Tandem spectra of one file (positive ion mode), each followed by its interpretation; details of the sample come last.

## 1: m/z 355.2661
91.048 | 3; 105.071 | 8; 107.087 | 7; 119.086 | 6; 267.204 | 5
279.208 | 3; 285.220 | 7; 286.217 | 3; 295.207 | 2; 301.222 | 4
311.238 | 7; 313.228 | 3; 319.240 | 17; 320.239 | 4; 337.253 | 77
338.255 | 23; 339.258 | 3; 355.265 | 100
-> Tentative composition C24H35O2+. This ion alone may not settle the call. (p = 0.83). Eluted at 20.6 min.
Peak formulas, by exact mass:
- 355.265: C24H35O2+ (precursor)
- 337.253: C24H33O+ loss of H2O
- 319.240: C24H31+ loss of 2 H2O
- 311.238: C22H31O+ loss of C2H4O
- 285.220: C20H29O+ loss of C4H6O
- 119.086: C9H11+
- 107.087: C8H11+
- 105.071: C8H9+

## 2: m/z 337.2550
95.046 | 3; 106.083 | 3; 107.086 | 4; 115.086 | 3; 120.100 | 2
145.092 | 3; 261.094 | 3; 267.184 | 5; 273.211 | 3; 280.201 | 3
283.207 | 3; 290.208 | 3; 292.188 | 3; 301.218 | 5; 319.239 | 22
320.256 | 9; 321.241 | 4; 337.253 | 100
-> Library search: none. No confident formula. By mass alone: 120.100 C5H14NO2+, 115.086 C5H11N2O+. Eluted at 20.6 min.

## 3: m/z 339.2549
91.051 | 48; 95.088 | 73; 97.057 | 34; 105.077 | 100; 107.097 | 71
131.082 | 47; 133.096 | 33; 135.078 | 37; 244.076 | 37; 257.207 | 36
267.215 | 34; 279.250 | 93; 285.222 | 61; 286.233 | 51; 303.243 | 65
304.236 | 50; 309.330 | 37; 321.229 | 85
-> The ion is C20H35O4+. This ion alone may not settle the call. Much of the strong signal is not assigned to this ion. Eluted at 21.6 min.

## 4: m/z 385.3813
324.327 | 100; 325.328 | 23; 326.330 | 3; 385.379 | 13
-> C23H49N2O2+; most likely C23H48N2O2 as [M+H]+. No structure assigned. (p = 0.72). Eluted at 21.8 min.
Peak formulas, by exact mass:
- 385.379: C23H49N2O2+ (precursor)
- 324.327: C21H42NO+ loss of C2H7NO
Chance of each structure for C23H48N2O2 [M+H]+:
- N,N-dimethyl-3-(octadecanoylamino)propan-1-amine oxide, CCCCCCCCCCCCCCCCCC(=O)NCCC[N+](C)(C)[O-] 49%
- other 51%

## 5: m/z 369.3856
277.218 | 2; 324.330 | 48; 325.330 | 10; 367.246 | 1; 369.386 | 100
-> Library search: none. Ranked ion formulas (unconfirmed): C23H49N2O+ 0.22. Losses from the precursor: C2H7N to 324.330. Eluted at 21.9 min.

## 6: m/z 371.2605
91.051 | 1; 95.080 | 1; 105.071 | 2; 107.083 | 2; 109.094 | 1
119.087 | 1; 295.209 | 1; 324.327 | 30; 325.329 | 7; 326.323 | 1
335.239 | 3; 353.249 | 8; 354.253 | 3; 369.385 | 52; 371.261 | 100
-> The ion is C24H35O3+. A better scan would help confirm this. Eluted at 21.9 min.

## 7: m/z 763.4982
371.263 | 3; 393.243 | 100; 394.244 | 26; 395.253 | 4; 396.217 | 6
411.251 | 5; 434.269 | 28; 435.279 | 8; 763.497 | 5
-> Tentative composition C48H68NaO6+. (p = 0.64). Eluted at 22.0 min.
Peak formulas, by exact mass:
- 763.497: C48H68NaO6+ (precursor)
- 435.279: C25H39O6+
- 395.253: C24H36NaO3+

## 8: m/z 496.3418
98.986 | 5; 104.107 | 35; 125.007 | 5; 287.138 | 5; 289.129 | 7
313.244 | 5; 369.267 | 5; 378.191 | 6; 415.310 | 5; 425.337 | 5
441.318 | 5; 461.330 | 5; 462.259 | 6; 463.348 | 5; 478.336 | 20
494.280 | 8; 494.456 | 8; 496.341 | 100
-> Tentative composition C24H51NO7P+. Eluted at 22.4 min.

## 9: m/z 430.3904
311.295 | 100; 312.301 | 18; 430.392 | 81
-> Tentatively bis(2-hydroxyethyl)-methyl-(2-octadecanoyloxyethyl)azanium, CCCCCCCCCCCCCCCCCC(=O)OCC[N+](C)(CCO)CCO or a related isomer (C25H52NO4, [M]+). (p = 0.62). Eluted at 22.5 min.
Peak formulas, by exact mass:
- 430.392: C25H52NO4+ (precursor)
- 311.295: C20H39O2+ loss of C5H13NO2
Chance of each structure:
- bis(2-hydroxyethyl)-methyl-(2-octadecanoyloxyethyl)azanium, CCCCCCCCCCCCCCCCCC(=O)OCC[N+](C)(CCO)CCO as [M]+ 62%
- 2-(2-prop-2-enoxyethoxy)ethyl octadecanoate, C=CCOCCOCCOC(=O)CCCCCCCCCCCCCCCCC as [M+NH4]+ 4%
- 2-[2-[2-(methylamino)ethoxy]ethoxy]ethyl octadecanoate, CCCCCCCCCCCCCCCCCC(=O)OCCOCCOCCNC as [M+H]+ 3%
- other 31%

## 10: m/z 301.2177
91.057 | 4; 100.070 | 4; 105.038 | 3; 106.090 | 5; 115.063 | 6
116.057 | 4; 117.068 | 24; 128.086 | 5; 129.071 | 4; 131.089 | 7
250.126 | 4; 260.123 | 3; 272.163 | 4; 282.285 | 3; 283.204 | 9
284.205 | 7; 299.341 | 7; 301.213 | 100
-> Tentative composition C20H29O2+. Eluted at 22.8 min.

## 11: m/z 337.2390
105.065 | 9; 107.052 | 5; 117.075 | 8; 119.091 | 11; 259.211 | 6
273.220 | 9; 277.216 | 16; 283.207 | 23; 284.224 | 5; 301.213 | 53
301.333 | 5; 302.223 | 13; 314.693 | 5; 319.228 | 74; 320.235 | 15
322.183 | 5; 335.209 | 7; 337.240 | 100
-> C20H33O4+; most likely C20H32O4 as [M+H]+. No structure assigned. (p = 0.83). Eluted at 23.0 min.
Peak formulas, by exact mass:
- 337.240: C20H33O4+ (precursor)
- 319.228: C20H31O3+ loss of H2O
- 283.207: C20H27O+ loss of 3 H2O
- 277.216: C18H29O2+ loss of C2H4O2
- 273.220: C19H29O+ loss of CH2O2 + H2O

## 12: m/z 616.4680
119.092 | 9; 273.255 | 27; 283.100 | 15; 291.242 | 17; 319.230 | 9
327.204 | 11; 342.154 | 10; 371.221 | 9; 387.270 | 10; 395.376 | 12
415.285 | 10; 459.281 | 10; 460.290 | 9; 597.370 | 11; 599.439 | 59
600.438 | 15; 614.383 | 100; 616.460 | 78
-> C30H66NO11+; most likely C30H62O11 as [M+NH4]+. No structure assigned. A better scan would help confirm this. (p = 0.91). Eluted at 23.3 min.
Peak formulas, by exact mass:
- 616.460: C30H66NO11+ (precursor)
- 600.438: C29H62NO11+ loss of CH4
- 599.439: C30H63O11+ loss of NH3
- 459.281: C20H43O11+ loss of C10H23N
- 327.204: C14H31O8+
- 283.100: C10H19O9+
- 273.255: C20H33+
Chance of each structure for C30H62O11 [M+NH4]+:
- CCCCCCCCCCOCCOCCOCCOCCOCCOCCOCCOCCOCCOCCO 47%
- other 53%

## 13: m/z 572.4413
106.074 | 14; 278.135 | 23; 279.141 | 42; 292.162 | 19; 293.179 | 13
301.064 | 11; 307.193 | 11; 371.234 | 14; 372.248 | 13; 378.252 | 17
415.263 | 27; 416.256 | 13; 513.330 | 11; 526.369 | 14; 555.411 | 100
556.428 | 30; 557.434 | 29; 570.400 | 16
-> The ion is C28H62NO10+. A better scan would help confirm this. Eluted at 23.4 min.

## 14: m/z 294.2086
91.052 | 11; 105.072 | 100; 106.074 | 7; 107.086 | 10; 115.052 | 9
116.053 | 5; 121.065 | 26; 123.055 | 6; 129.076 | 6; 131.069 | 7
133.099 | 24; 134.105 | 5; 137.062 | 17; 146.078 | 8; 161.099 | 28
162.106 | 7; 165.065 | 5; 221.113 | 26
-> Tentative composition C17H28NO3+. Much of the strong signal is not assigned to this ion. Eluted at 23.5 min.

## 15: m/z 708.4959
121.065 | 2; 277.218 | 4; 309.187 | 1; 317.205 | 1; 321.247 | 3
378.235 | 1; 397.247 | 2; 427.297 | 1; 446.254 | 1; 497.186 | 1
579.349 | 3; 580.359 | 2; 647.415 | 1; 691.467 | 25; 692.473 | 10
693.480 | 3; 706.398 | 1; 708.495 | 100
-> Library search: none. Ranked ion formulas (unconfirmed): C42H66N3O6+ 0.16. Losses from the precursor: NH3 to 691.467. Eluted at 23.6 min.

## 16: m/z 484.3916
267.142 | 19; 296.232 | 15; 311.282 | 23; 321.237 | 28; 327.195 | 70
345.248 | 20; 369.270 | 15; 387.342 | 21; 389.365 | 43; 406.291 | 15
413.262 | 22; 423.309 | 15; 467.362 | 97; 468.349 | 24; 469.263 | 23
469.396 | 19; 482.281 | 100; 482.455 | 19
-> Tentative composition C24H54NO8+. A better scan would help confirm this. Eluted at 23.6 min.

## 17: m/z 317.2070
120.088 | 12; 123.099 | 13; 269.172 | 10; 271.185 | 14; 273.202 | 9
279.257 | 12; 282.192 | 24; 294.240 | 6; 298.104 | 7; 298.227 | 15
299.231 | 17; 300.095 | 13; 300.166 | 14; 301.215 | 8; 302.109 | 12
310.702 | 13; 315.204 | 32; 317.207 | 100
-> Tentative composition C18H30NaO3+. This ion alone may not settle the call. Much of the strong signal is not assigned to this ion. Eluted at 23.6 min.

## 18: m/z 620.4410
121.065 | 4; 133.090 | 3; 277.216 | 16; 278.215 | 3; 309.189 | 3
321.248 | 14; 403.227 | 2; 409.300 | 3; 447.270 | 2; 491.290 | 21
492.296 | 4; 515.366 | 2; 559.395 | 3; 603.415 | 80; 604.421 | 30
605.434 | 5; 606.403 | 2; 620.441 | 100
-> [M+NH4]+ of C32H58O10; best candidate, uncertain: Igepal CA, CC(C)(C)CC(C)(C)c1ccc(OCCOCCOCCOCCOCCOCCOCCOCCOCCO)cc1. (p = 0.51). Eluted at 23.7 min.
Peak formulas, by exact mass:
- 620.441: C32H62NO10+ (precursor)
- 603.415: C32H59O10+ loss of NH3
- 491.290: C24H43O10+ loss of C8H19N
- 309.189: C14H29O7+
- 277.216: C18H29O2+
- 121.065: C8H9O+
Chance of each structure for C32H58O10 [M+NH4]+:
- Igepal CA, CC(C)(C)CC(C)(C)c1ccc(OCCOCCOCCOCCOCCOCCOCCOCCOCCO)cc1 51%
- other 49%

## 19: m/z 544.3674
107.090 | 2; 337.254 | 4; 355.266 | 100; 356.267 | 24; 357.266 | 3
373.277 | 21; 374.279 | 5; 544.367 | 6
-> C32H50NO6+; most likely C32H46O6 as [M+NH4]+. No structure assigned. Likely class: Steroids and steroid derivatives. (p = 0.76). Eluted at 23.8 min.
Peak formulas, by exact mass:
- 544.367: C32H50NO6+ (precursor)
- 373.277: C24H37O3+ loss of C8H13NO3
- 355.266: C24H35O2+ loss of C8H15NO4

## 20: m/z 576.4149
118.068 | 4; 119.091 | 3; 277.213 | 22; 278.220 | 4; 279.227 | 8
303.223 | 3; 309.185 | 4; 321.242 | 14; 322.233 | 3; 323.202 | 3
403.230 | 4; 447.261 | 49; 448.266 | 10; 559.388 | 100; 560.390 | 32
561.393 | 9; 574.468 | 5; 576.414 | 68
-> [M+NH4]+ of C30H54O9; best candidate, uncertain: Anapoe-X-114, CC(C)(C)CC(C)(C)c1ccc(OCCOCCOCCOCCOCCOCCOCCOCCO)cc1. (p = 0.60). Eluted at 23.8 min.
Peak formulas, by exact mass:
- 576.414: C30H58NO9+ (precursor)
- 559.388: C30H55O9+ loss of NH3
- 447.261: C22H39O9+ loss of C8H19N
- 309.185: C21H25O2+
Chance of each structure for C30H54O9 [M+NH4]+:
- Anapoe-X-114, CC(C)(C)CC(C)(C)c1ccc(OCCOCCOCCOCCOCCOCCOCCOCCO)cc1 60%
- other 40%

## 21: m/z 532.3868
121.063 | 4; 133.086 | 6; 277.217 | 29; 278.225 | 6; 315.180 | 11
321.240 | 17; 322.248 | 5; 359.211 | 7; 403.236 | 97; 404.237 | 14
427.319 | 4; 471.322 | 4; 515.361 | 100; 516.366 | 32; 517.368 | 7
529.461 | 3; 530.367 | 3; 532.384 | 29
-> [M+NH4]+ of C28H50O8; best candidate, uncertain: CC(C)(C)CC(C)(C)c1ccc(OCCOCCOCCOCCOCCOCCOCCO)cc1. Likely class: Benzene and substituted derivatives. (p = 0.63). Eluted at 23.9 min.
Peak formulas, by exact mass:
- 532.384: C28H54NO8+ (precursor)
- 515.361: C28H51O8+ loss of NH3
- 403.236: C20H35O8+ loss of C8H19N
- 359.211: C18H31O7+ loss of C10H23NO
- 315.180: C16H27O6+
- 277.217: C18H29O2+
Chance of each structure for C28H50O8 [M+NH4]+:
- CC(C)(C)CC(C)(C)c1ccc(OCCOCCOCCOCCOCCOCCOCCO)cc1 63%
- CCCCCC(C)(C)c1ccc(OCCOCCOCCOCCOCCOCCOCCO)cc1 3%
- other 34%

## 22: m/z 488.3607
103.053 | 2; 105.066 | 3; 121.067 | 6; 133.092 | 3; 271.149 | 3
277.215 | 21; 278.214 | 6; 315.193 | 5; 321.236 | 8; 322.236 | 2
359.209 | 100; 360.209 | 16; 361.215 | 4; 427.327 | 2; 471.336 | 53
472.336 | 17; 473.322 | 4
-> [M+NH4]+ of C26H46O7; best candidate, uncertain: CC(C)(C)CC(C)(C)c1ccc(OCCOCCOCCOCCOCCOCCO)cc1. A better scan would help confirm this. (p = 0.68). Eluted at 24.0 min.
Peak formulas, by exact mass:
- 471.336: C26H47O7+ loss of NH3
- 359.209: C18H31O7+ loss of C8H19N
Chance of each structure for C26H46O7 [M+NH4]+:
- CC(C)(C)CC(C)(C)c1ccc(OCCOCCOCCOCCOCCOCCO)cc1 68%
- other 32%

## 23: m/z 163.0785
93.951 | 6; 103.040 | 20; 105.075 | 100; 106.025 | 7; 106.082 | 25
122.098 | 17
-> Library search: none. Ranked ion formulas (unconfirmed): C7H15O2S+ 0.09. Eluted at 24.0 min.

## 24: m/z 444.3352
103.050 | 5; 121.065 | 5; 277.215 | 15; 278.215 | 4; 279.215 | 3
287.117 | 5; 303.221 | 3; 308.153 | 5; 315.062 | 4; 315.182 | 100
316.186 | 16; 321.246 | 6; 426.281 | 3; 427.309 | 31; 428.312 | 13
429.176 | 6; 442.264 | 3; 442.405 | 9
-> Likely CC(C)(C)CC(C)(C)c1ccc(OCCOCCOCCOCCOCCO)cc1 (C24H42O6, [M+NH4]+). (p = 0.70). Eluted at 24.1 min.
Peak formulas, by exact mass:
- 427.309: C24H43O6+ loss of NH3
- 315.182: C16H27O6+ from *c1ccc(OCCOCCOCCOCCOCCO)cc1
- 121.065: C8H9O+
Chance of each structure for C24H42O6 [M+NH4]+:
- CC(C)(C)CC(C)(C)c1ccc(OCCOCCOCCOCCOCCO)cc1 70%
- other 30%

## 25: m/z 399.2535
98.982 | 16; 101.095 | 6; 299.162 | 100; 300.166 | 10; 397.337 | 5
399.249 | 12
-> [M+H]+ of C18H39O7P; best candidate, uncertain: Tri(butoxyethyl)phosphate, CCCCOCCOP(=O)(OCCOCCCC)OCCOCCCC. Likely class: Organic phosphoric acids and derivatives. (p = 0.58). Eluted at 24.3 min.
Peak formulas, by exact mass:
- 399.249: C18H40O7P+ (precursor)
- 299.162: C12H28O6P+ loss of C6H12O
- 101.095: C6H13O+
Chance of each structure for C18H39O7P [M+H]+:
- Tri(butoxyethyl)phosphate, CCCCOCCOP(=O)(OCCOCCCC)OCCOCCCC 65%
- tris(pentoxymethyl) phosphate, CCCCCOCOP(=O)(OCOCCCCC)OCOCCCCC 3%
- other 32%

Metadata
Sample origin: Micromonospora aurantiaca
Instrument: micrOTOF-Q II
Preparation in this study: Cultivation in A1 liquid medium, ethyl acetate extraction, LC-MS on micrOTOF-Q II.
Medium: A1 liquid medium
Material: culture extract
Extract: ethyl acetate
Title: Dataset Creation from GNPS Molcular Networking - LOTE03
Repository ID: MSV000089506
